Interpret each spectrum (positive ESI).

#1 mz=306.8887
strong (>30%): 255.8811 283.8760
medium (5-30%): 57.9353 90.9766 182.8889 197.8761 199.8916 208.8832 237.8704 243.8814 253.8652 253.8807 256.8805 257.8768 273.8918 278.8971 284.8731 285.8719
Likely inorganic or metal-containing ion. Elutes at 8.5 min.

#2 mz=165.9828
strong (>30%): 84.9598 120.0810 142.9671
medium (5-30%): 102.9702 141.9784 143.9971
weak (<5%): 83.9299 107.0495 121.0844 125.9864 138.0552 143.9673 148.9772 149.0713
Likely inorganic or metal-containing ion. Elutes at 9.2 min.

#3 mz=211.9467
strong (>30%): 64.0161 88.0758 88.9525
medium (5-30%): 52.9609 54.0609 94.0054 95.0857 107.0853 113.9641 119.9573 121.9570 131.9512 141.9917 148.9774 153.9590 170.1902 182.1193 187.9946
No confident formula. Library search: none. Elutes at 8.4 min.

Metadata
Sample origin: Homo sapiens
Acquired on: Q Exactive
Study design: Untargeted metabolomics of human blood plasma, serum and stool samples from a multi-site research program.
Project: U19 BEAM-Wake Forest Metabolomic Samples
